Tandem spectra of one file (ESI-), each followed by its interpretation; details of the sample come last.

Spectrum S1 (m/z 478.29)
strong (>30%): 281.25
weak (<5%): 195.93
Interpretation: Likely the lipid LPE 18:1 (C23H46NO7P, [M-H]-). Confidence 0.72. Eluted at 90.0 min. Collision energy 35.

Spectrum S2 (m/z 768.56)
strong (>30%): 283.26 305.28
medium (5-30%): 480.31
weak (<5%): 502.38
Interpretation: Best ion formula, uncertain: C43H79NO8P-. Confidence 0.55. Eluted at 90.2 min. Collision energy 35.

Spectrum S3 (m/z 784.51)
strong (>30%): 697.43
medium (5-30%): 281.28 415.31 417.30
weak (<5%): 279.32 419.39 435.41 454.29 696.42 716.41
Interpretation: Best ion formula, uncertain: C42H75NO10P-. A better scan would help confirm this. Confidence 0.76. Eluted at 90.2 min. Collision energy 35.

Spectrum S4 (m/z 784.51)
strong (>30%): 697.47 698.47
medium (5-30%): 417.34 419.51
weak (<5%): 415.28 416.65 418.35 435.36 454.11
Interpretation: Best ion formula, uncertain: C42H75NO10P-. A better scan would help confirm this. Eluted at 90.2 min. Collision energy 35.

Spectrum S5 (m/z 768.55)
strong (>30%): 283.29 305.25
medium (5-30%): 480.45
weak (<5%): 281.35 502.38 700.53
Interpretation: Best ion formula, uncertain: C43H79NO8P-. Eluted at 90.2 min. Collision energy 35.

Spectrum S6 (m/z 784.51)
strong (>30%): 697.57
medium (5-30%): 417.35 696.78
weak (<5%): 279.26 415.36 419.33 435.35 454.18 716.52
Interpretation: Best ion formula, uncertain: C42H75NO10P-. Eluted at 90.2 min. Collision energy 35.

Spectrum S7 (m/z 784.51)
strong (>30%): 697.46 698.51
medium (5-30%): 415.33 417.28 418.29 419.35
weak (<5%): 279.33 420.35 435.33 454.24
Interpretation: Best ion formula, uncertain: C42H75NO10P-. A better scan would help confirm this. Confidence 0.76. Eluted at 90.2 min. Collision energy 35.

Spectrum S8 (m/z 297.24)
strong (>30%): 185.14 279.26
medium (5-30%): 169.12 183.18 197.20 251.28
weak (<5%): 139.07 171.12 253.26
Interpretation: Best ion formula, uncertain: C18H33O3-. Eluted at 90.4 min. Collision energy 35.

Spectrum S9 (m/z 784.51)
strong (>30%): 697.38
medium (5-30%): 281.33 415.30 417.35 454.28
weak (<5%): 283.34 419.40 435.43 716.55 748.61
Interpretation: Best ion formula, uncertain: C42H75NO10P-. A better scan would help confirm this. Eluted at 90.6 min. Collision energy 35.

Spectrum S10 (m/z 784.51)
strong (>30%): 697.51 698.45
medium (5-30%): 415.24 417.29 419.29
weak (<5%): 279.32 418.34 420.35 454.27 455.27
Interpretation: Best ion formula, uncertain: C42H75NO10P-. A better scan would help confirm this. Eluted at 90.6 min. Collision energy 35.

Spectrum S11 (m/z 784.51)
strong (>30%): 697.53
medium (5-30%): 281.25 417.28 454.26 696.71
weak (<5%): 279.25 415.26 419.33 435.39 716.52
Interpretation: Best ion formula, uncertain: C42H75NO10P-. Eluted at 90.7 min. Collision energy 35.

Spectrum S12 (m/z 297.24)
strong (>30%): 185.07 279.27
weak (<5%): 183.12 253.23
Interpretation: Best ion formula, uncertain: C18H33O3-. A better scan would help confirm this. Eluted at 90.7 min. Collision energy 35.

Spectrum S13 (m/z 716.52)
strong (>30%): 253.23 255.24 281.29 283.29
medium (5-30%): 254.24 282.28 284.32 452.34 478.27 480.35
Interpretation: Best ion formula, uncertain: C39H75NO8P-. Confidence 0.62. Eluted at 90.7 min. Collision energy 35.

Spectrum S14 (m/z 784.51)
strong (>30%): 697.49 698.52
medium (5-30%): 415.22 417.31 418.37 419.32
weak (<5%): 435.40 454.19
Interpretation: Best ion formula, uncertain: C42H75NO10P-. A better scan would help confirm this. Eluted at 90.7 min. Collision energy 35.

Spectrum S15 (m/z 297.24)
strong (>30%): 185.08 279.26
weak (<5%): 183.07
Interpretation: Best ion formula, uncertain: C18H33O3-. A better scan would help confirm this. Eluted at 90.8 min. Collision energy 35.

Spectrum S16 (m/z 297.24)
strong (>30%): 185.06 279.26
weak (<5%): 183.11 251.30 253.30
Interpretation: Best ion formula, uncertain: C18H33O3-. Eluted at 90.8 min. Collision energy 35.

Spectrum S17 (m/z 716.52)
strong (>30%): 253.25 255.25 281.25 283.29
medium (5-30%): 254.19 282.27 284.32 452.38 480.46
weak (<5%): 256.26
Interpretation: Best ion formula, uncertain: C39H75NO8P-. Eluted at 91.2 min. Collision energy 35.

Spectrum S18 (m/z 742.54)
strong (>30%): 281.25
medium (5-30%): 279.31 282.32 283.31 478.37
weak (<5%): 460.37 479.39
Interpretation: C41H77NO8P-; most likely C41H78NO8P as [M-H]-. No structure assigned. Likely class: Glycerophospholipids. Confidence 0.88. Eluted at 91.3 min. Collision energy 35.

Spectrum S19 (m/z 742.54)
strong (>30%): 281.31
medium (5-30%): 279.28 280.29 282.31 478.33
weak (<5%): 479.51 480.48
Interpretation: Best ion formula, uncertain: C41H77NO8P-. A better scan would help confirm this. Eluted at 91.3 min. Collision energy 35.

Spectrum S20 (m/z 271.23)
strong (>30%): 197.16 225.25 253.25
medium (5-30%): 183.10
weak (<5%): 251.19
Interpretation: The ion is C16H31O3-. A better scan would help confirm this. Eluted at 91.5 min. Collision energy 35.

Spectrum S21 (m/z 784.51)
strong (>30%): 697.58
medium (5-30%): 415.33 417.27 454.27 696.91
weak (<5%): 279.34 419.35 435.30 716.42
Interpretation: Best ion formula, uncertain: C42H75NO10P-. Eluted at 91.6 min. Collision energy 35.

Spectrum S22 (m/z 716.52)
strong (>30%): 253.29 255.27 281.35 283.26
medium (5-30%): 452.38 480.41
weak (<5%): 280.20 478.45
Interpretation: Best ion formula, uncertain: C39H75NO8P-. Eluted at 91.9 min. Collision energy 35.

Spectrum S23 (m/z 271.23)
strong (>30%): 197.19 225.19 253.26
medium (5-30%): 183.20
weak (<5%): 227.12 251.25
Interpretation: Best ion formula, uncertain: C16H31O3-. Eluted at 92.0 min. Collision energy 35.

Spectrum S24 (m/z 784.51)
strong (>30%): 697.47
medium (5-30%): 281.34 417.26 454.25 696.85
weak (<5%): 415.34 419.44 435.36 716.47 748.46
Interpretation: Best ion formula, uncertain: C42H75NO10P-. Eluted at 92.0 min. Collision energy 35.

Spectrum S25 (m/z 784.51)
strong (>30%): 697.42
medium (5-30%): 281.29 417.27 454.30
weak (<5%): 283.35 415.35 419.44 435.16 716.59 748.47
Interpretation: Best ion formula, uncertain: C42H75NO10P-. A better scan would help confirm this. Eluted at 92.1 min. Collision energy 35.

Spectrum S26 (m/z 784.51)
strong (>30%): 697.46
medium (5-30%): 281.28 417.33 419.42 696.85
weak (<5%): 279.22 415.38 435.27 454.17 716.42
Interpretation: Best ion formula, uncertain: C42H75NO10P-. A better scan would help confirm this. Eluted at 92.1 min. Collision energy 35.

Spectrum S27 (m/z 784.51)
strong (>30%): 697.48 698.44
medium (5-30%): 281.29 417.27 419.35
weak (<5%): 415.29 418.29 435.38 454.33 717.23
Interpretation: Best ion formula, uncertain: C42H75NO10P-. A better scan would help confirm this. Eluted at 92.1 min. Collision energy 35.

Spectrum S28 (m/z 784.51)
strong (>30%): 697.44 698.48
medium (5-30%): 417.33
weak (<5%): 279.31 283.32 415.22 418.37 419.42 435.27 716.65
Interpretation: A weak lead: PS 36:3, C42H76NO10P, [M-H]-. A better scan would help confirm this. Confidence 0.69. Eluted at 92.2 min. Collision energy 35.

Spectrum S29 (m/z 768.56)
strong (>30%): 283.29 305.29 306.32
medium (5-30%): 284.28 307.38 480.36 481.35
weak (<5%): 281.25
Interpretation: Best ion formula, uncertain: C43H79NO8P-. A better scan would help confirm this. Eluted at 92.3 min. Collision energy 35.

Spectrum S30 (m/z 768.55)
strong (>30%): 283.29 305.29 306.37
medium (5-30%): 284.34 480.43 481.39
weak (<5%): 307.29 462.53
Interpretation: Best ion formula, uncertain: C43H79NO8P-. A better scan would help confirm this. Eluted at 92.3 min. Collision energy 35.

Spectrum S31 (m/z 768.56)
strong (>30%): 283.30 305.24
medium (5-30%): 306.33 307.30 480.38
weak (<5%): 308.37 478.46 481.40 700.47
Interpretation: Best ion formula, uncertain: C43H79NO8P-. Confidence 0.69. Eluted at 92.4 min. Collision energy 35.

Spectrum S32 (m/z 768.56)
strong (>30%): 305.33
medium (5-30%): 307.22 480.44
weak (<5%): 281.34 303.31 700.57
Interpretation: Best ion formula, uncertain: C43H79NO8P-. A better scan would help confirm this. Eluted at 92.5 min. Collision energy 35.

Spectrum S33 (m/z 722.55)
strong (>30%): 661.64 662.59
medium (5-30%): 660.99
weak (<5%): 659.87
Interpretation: Best ion formula, uncertain: C42H77NO6P-. Another ion of the same compound would help confirm this. Eluted at 92.5 min. Collision energy 35.

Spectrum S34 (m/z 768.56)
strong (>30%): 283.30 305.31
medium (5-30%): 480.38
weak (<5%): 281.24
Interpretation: Best ion formula, uncertain: C43H79NO8P-. A better scan would help confirm this. Confidence 0.73. Eluted at 92.5 min. Collision energy 35.

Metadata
Listed for the study as a whole: food metagenome, blank sample
Instrument: LTQ-FT (Thermo Fisher Scientific)
This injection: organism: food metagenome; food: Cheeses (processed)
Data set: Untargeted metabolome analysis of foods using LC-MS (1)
